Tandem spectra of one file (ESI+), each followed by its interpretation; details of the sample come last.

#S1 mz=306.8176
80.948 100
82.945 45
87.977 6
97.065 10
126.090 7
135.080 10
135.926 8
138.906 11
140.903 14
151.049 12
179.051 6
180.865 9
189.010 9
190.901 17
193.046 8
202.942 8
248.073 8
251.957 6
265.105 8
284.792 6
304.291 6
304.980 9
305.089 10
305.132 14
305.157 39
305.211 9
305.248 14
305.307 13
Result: Likely inorganic or metal-containing ion. This scan alone may not settle the call. Confidence 0.66. Retention time: 12.7 min.

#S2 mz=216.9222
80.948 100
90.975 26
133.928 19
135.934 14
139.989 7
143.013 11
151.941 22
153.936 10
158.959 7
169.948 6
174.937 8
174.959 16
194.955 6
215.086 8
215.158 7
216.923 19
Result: Probably not a sample metabolite as such: salt cluster ion, C2H2O4ClNa4+. This scan alone may not settle the call. Confidence 0.95. Retention time: 13.2 min.

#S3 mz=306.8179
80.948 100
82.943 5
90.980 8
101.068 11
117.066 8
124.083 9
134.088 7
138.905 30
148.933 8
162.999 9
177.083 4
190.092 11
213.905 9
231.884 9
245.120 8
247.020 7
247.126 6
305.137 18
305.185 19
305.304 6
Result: Likely inorganic or metal-containing ion. This scan alone may not settle the call. Confidence 0.52. Retention time: 13.3 min.

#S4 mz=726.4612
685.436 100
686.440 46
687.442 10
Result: Ranked ion formulas (unconfirmed): C35H68NO14+, score 0.11. Retention time: 13.4 min.

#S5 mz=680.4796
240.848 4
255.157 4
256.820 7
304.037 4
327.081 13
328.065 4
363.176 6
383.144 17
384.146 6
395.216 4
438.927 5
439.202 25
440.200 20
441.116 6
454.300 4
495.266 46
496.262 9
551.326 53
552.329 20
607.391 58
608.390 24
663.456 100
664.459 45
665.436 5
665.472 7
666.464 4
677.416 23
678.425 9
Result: Ion formula probably C42H67NO4P+. Confidence 0.74. Retention time: 13.4 min.
Fragment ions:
m/z 363.176 C27H23O+
m/z 439.202 C26H32O4P+
m/z 440.200 C25H31NO4P+
m/z 495.266 C30H40O4P+
m/z 496.262 C29H39NO4P+
m/z 551.326 C34H48O4P+
m/z 607.391 C38H56O4P+ (C4H11N lost)
m/z 608.390 C37H55NO4P+ (C5H12 lost)
m/z 663.456 C42H64O4P+ (NH3 lost)

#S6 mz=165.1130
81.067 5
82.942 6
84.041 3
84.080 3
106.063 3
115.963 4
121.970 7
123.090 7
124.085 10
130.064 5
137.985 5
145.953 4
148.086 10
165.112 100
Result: Ion formula probably C8H13N4+. This scan alone may not settle the call. Retention time: 13.4 min.

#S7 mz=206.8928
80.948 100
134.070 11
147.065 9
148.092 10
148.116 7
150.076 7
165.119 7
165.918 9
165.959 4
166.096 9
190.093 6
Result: Probably not a sample metabolite as such: salt cluster ion, CHO2Cl2Na4+. This scan alone may not settle the call. Confidence 0.95. Retention time: 13.9 min.

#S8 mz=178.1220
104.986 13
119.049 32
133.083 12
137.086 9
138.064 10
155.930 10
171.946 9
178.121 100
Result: Ion formula probably C11H16NO+. Retention time: 14.1 min.

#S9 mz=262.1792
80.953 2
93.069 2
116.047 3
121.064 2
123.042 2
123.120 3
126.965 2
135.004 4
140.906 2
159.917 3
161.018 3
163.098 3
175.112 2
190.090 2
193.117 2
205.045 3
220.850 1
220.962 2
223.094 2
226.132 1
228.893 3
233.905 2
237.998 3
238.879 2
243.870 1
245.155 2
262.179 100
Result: Ion formula probably C16H24NO2+. This scan alone may not settle the call. Retention time: 14.3 min.

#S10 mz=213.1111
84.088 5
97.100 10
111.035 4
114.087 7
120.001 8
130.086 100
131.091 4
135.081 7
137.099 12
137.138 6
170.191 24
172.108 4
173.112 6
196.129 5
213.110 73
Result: No confident match or formula. Retention time: 14.6 min.

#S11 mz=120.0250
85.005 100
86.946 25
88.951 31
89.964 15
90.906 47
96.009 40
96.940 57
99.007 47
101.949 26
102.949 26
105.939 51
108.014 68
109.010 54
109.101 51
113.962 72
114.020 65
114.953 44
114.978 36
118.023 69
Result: Unknown. Retention time: 14.8 min.

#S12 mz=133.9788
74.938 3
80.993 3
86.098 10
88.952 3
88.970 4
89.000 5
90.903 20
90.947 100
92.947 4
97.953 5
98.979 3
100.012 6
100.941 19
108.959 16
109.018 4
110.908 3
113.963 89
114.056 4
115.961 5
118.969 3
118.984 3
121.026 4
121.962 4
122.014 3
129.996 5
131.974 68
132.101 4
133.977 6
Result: Likely inorganic or metal-containing ion. Confidence 0.80. Retention time: 15.0 min.

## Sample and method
Mass spectrometer: maXis
Run type: blank
Title: CalTech murine model autism study
Accession: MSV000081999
